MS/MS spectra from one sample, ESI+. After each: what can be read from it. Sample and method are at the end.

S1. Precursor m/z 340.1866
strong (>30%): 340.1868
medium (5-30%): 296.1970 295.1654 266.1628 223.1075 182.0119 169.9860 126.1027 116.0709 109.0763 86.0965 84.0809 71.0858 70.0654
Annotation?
Best ion formula, uncertain: C16H26N3O5+. A better scan would help confirm this. Retention time: 1.9 min.
Peaks: 70.0654 C4H8N+; 71.0858 C5H11+; 84.0809 C5H10N+; 86.0965 C5H12N+; 109.0763 C6H9N2+; 116.0709 C5H10NO2+; 126.1027 C6H12N3+; 223.1075 C11H15N2O3+; 266.1628 C14H22N2O3+•; 295.1654 C15H23N2O4+ loss of CH3NO; 296.1970 C15H26N3O3+ loss of CO2; 340.1868 C16H26N3O5+ precursor

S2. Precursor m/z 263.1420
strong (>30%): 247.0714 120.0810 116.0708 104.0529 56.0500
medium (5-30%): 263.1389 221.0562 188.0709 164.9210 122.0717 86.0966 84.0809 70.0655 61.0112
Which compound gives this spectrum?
Likely formula C11H22N2O3S ([M+H]+, ion C11H23N2O3S+). Retention time: 1.9 min.
Possible structures for C11H22N2O3S [M+H]+ (probability): Met-Leu, CSCCC(N)C(=O)NC(CC(C)C)C(=O)O: 0.21; methionylisoleucine, CCC(C)C(NC(=O)C(N)CCSC)C(=O)O: 0.16; other: 0.63
Peaks: 56.0500 C3H6N+; 61.0112 C2H5S+; 70.0655 C4H8N+; 84.0809 C5H10N+; 86.0966 C5H12N+; 104.0529 C4H10NS+; 116.0708 C5H10NO2+; 120.0810 C8H10N+

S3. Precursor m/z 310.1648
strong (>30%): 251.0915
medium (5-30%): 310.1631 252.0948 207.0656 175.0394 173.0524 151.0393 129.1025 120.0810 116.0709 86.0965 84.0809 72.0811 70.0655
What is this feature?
Likely Sinapine, COc1cc(C=CC(=O)OCC[N+](C)(C)C)cc(OC)c1O (C16H24NO5, [M]+). Retention time: 2.4 min.
Possible structures for C16H24NO5 [M]+ (probability): Sinapine, COc1cc(C=CC(=O)OCC[N+](C)(C)C)cc(OC)c1O: 0.78; COc1cc(C=CC(=O)OCC[N+](C)(C)C)c(OC)cc1O: 0.09; other: 0.13
Peaks: 70.0655 C4H8N+; 72.0811 C4H10N+; 84.0809 C5H10N+; 86.0965 C5H12N+; 116.0709 C5H10NO2+; 120.0810 C8H10N+; 151.0393 C8H7O3+; 207.0656 C11H11O4+; 251.0915 C13H15O5+ loss of C3H9N; 310.1631 C16H24NO5+ precursor

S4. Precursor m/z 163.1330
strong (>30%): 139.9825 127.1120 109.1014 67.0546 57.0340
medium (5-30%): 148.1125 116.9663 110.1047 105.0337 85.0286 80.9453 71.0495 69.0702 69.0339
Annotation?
Likely formula C8H18O3 ([M+H]+, ion C8H19O3+). Retention time: 1.2 min.
Peaks: 57.0340 C3H5O+; 67.0546 C5H7+ loss of C3H12O3; 69.0339 C4H5O+ loss of C4H14O2; 69.0702 C5H9+ loss of C3H10O3; 71.0495 C4H7O+ loss of C4H12O2; 109.1014 C8H13+ loss of 3 H2O; 127.1120 C8H15O+ loss of 2 H2O

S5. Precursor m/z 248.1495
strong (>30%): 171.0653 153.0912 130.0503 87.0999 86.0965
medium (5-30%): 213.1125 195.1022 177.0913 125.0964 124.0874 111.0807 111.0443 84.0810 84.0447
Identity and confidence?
Best ion formula, uncertain: C11H22NO5+. Retention time: 2.0 min.
Peaks: 111.0443 C6H7O2+; 111.0807 C7H11O+; 125.0964 C8H13O+; 153.0912 C9H13O2+ loss of C2H9NO3; 171.0653 C8H11O4+ loss of C3H11NO; 177.0913 C11H13O2+ loss of H9NO3; 195.1022 C11H15O3+ loss of 2 H2O + NH3; 213.1125 C11H17O4+ loss of H2O + NH3

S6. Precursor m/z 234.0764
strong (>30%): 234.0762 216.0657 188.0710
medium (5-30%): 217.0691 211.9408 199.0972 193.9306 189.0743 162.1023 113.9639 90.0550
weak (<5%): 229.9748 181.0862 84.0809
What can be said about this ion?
Best ion formula, uncertain: C12H12NO4+. The call may need more than this one scan. Retention time: 1.3 min.
Peaks: 188.0710 C11H10NO2+ loss of CH2O2; 216.0657 C12H10NO3+ loss of H2O; 234.0762 C12H12NO4+ precursor

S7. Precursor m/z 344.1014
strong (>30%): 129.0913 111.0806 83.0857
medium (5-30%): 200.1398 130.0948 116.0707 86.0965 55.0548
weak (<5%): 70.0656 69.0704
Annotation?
Low-mass fragments fit 129.0913 C7H13O2+, 116.0707 C5H10NO2+, 111.0806 C7H11O+, 86.0965 C5H12N+, 83.0857 C6H11+, 55.0548 C4H7+. Ranked ion formulas (unconfirmed): C11H22NO9S+ (score 0.33, explains 74%). Retention time: 1.8 min.

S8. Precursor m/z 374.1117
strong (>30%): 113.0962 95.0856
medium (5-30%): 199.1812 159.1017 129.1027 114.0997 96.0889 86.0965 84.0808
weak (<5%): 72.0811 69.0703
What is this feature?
Low-mass fragments fit 159.1017 C8H15O3+, 129.1027 C6H13N2O+, 113.0962 C7H13O+, 95.0856 C7H11+, 86.0965 C5H12N+, 84.0808 C5H10N+. Ranked ion formulas (unconfirmed): C15H21ClN3O6+ (score 0.31, explains 70%); C14H21N3O7P+ (score 0.21, explains 70%). Retention time: 1.3 min.

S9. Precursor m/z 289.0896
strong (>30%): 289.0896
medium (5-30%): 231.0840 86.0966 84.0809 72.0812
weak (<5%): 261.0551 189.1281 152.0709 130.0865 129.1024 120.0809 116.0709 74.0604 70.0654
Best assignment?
Low-mass fragments fit 152.0709 C8H10NO2+, 130.0865 C6H12NO2+, 116.0709 C5H10NO2+, 86.0966 C5H12N+, 84.0809 C5H10N+, 74.0604 C3H8NO+, 72.0812 C4H10N+, 70.0654 C4H8N+. Commonly read as 86.0966 (leucine or isoleucine immonium), 84.0809 (lysine or pipecolate immonium), 70.0654 (proline immonium), though other structures fit. Retention time: 1.2 min.

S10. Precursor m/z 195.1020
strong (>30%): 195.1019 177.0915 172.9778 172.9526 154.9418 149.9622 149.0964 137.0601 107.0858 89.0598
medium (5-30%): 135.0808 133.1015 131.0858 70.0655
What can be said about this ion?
Mass differences fit H2O to 177.0915, CH2O2 to 149.0964, C2H4O2 to 135.0808, CH2O2 + H2O to 131.0858. Low-mass fragments fit 149.0964 C10H13O+, 137.0601 C8H9O2+, 135.0808 C9H11O+, 133.1015 C10H13+, 131.0858 C10H11+, 107.0858 C8H11+, 89.0598 C4H9O2+, 70.0655 C4H8N+. Commonly read as 89.0598 (polyethylene glycol unit), 70.0655 (proline immonium), though other structures fit. Retention time: 1.4 min.

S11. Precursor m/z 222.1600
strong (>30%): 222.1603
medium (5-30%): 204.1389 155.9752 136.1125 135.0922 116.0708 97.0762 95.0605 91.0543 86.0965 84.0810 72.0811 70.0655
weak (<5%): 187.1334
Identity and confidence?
Best ion formula, uncertain: C12H20N3O+. Retention time: 2.0 min.
Peaks: 70.0655 C4H8N+; 72.0811 C4H10N+; 84.0810 C5H10N+; 86.0965 C5H12N+; 91.0543 C7H7+; 95.0605 C5H7N2+; 97.0762 C5H9N2+; 135.0922 C8H11N2+ loss of C4H9NO; 136.1125 C9H14N+ loss of C3H6N2O; 222.1603 C12H20N3O+ precursor

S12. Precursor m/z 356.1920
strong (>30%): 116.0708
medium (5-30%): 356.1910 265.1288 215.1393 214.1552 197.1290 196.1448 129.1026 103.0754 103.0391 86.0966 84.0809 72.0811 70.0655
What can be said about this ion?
Best ion formula, uncertain: C14H30NO9+. The call may need more than this one scan. Retention time: 2.1 min.
Peaks: 103.0391 C4H7O3+; 103.0754 C5H11O2+; 265.1288 C11H21O7+ loss of C3H9NO2; 356.1910 C14H30NO9+ precursor

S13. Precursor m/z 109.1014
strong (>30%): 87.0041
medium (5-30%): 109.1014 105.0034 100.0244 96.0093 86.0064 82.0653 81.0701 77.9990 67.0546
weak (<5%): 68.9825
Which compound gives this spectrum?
The ion is C8H13+. This ion alone may not settle the call. Some main peaks are unassigned, so the spectrum may be mixed. Retention time: 1.2 min.

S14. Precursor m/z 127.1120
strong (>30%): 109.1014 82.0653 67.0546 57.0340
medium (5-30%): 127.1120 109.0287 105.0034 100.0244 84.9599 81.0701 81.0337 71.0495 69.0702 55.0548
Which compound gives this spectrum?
Likely formula C8H14O ([M+H]+, ion C8H15O+). Retention time: 1.2 min.
Possible structures for C8H14O [M+H]+ (probability): octenal, CCCCCC=CC=O: 0.08; Oct-1-en-3-one, C=CC(=O)CCCCC: 0.05; 2-ethyl-2-hexenal, CCCC=C(C=O)CC: 0.04; other: 0.83
Peaks: 55.0548 C4H7+ loss of C4H8O; 57.0340 C3H5O+ loss of C5H10; 67.0546 C5H7+ loss of C3H8O; 69.0702 C5H9+ loss of C3H6O; 71.0495 C4H7O+ loss of C4H8; 81.0701 C6H9+ loss of C2H6O; 109.1014 C8H13+ loss of H2O; 127.1120 C8H15O+ precursor

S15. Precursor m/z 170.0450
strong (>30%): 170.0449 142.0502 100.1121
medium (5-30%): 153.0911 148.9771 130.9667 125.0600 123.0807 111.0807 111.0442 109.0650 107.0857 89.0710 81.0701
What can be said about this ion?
The ion is C7H8NO4+. Retention time: 1.3 min.
